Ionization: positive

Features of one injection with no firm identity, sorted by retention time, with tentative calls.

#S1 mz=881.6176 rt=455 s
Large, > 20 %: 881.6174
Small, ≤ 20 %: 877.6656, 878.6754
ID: Best ion formula, uncertain: C44H90NaO15+. This ion alone may not settle the call.

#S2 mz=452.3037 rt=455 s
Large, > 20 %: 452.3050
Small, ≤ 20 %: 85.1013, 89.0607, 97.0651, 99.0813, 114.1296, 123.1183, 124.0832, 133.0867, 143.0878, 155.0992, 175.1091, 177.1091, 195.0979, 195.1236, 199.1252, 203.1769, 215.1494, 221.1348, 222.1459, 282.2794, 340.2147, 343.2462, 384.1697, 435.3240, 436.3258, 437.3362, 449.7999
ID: Low-mass fragments fit 97.0651 C6H9O+, 85.1013 C6H13+. No confident formula. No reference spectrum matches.

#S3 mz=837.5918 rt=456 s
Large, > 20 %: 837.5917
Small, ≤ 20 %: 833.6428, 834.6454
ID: Best ion formula, uncertain: C42H86NaO14+. This ion alone may not settle the call.

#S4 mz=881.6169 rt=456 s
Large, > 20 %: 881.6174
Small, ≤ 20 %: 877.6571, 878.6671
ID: Best ion formula, uncertain: C44H90NaO15+. This ion alone may not settle the call.

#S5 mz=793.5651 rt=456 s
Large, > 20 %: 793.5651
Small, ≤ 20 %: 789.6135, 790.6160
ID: Best ion formula, uncertain: C40H82NaO13+. This ion alone may not settle the call.

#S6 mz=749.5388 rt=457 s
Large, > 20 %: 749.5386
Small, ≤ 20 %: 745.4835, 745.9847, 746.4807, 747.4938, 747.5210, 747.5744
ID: Best ion formula, uncertain: C38H78NaO12+. This ion alone may not settle the call.

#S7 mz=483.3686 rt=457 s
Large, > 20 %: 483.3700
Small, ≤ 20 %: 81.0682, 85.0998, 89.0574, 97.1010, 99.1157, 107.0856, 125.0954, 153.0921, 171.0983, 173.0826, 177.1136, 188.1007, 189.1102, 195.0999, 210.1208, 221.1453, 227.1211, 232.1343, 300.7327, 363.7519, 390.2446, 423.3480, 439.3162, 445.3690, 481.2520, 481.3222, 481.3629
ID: Best ion formula, uncertain: C28H51O6+. A better scan would help confirm this.

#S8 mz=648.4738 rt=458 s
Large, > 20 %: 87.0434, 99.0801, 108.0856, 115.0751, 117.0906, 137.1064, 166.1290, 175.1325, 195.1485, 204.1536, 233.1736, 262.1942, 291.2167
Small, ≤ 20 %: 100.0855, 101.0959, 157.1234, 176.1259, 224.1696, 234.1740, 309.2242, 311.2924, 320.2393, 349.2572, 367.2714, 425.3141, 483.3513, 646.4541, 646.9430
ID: Low-mass fragments fit 137.1064 C8H13N2+, 115.0751 C6H11O2+, 101.0959 C6H13O+, 99.0801 C6H11O+, 87.0434 C4H7O2+. No confident formula. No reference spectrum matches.

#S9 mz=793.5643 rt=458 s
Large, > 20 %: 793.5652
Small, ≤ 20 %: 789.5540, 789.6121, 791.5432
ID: Best ion formula, uncertain: C40H82NaO13+. This ion alone may not settle the call.

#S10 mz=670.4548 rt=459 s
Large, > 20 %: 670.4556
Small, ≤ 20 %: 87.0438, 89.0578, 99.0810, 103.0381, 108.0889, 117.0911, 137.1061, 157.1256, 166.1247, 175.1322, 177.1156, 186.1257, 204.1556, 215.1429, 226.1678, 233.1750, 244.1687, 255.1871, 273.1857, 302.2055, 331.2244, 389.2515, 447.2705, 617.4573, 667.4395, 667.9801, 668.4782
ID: Low-mass fragments fit 117.0911 C6H13O2+, 103.0381 C4H7O3+, 99.0810 C6H11O+, 87.0438 C4H7O2+. No confident formula. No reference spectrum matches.

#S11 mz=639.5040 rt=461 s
Large, > 20 %: 89.0589, 133.0851, 177.1111, 313.3123, 637.4278, 639.5047 [C34H71O10+ precursor]
Small, ≤ 20 %: 97.1049, 117.0933, 139.1050, 161.1255, 178.1148, 221.1359, 225.2585, 239.1487 [C10H23O6+], 265.1613, 269.2802, 283.1725, 353.2144, 357.3424, 371.2310, 415.2523 [C18H39O10+], 416.2610, 483.3688, 595.4808, 595.5050, 635.9100, 636.4203, 636.9207
ID: Best ion formula, uncertain: C34H71O10+. A better scan would help confirm this.
Ranked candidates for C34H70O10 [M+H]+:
- CCCCCCCCCCCCCCCCOCCOCCOCCOCCOCCOCCOCCOCCOCCO 0.15
- CC(C)(C)OCCCCCCCCCCCCCCOCCOCCOCCOCCOCCOCCOCCOCCO 0.04
- not listed 0.81

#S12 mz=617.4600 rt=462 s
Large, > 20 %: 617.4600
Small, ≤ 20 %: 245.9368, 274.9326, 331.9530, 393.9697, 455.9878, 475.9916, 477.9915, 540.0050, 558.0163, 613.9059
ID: Ion formula C32H66NaO9+; adduct and structure open. This ion alone may not settle the call.

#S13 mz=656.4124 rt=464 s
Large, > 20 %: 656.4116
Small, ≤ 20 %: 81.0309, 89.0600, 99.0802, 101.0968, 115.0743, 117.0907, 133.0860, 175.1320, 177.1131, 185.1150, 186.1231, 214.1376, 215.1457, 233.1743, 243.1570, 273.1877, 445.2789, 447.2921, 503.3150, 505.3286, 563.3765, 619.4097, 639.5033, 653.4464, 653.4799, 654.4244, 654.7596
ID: Low-mass fragments fit 133.0860 C6H13O3+, 117.0907 C6H13O2+, 99.0802 C6H11O+, 89.0600 C4H9O2+. Often a marker: 133.0860 (polyethylene glycol unit), 89.0600 (polyethylene glycol unit); isomers are possible. No confident formula. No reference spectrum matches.

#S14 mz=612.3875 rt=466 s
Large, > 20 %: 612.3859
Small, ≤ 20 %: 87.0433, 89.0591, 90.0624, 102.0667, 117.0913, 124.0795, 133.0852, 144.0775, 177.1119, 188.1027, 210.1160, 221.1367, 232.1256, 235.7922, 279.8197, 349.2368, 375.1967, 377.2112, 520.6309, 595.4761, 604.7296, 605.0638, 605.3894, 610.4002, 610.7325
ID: Low-mass fragments fit 117.0913 C6H13O2+, 89.0591 C4H9O2+, 87.0433 C4H7O2+. Often a marker: 89.0591 (polyethylene glycol unit); isomers are possible. No confident formula. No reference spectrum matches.

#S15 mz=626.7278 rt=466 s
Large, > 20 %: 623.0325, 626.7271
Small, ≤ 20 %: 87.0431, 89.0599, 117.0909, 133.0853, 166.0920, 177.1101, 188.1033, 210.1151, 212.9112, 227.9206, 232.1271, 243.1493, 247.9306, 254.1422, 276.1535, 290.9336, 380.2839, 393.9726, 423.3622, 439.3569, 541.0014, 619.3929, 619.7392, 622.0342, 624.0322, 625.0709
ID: Low-mass fragments fit 117.0909 C6H13O2+, 89.0599 C4H9O2+. Often a marker: 89.0599 (polyethylene glycol unit); isomers are possible. No confident formula. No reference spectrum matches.

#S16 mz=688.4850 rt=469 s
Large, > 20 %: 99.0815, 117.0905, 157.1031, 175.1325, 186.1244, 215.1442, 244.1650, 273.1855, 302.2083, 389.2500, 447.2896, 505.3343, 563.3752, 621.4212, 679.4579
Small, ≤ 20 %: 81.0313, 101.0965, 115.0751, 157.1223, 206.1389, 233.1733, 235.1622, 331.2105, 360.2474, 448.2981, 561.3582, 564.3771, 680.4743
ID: Low-mass fragments fit 157.1223 C9H17O2+, 115.0751 C6H11O2+, 101.0965 C6H13O+. No confident formula. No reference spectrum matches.

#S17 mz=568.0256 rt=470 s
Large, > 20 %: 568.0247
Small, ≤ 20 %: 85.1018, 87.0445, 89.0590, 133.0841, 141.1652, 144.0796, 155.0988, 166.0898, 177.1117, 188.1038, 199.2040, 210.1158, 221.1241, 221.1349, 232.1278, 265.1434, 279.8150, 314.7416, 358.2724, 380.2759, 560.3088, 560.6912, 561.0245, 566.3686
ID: Low-mass fragments fit 89.0590 C4H9O2+, 87.0445 C4H7O2+. Often a marker: 89.0590 (polyethylene glycol unit); isomers are possible. No confident formula. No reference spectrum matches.

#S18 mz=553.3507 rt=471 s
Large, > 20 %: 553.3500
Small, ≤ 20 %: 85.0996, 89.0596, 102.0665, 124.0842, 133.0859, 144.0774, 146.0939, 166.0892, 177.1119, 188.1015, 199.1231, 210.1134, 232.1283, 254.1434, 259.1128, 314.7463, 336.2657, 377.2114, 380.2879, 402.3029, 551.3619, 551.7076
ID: Best ion formula, uncertain: C32H50NaO6+. A better scan would help confirm this.

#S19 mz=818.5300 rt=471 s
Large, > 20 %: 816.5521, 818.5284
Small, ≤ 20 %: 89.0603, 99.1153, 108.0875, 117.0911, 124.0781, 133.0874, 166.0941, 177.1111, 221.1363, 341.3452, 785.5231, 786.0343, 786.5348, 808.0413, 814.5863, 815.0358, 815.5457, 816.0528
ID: Best ion formula, uncertain: C46H77NO9P+. A better scan would help confirm this.
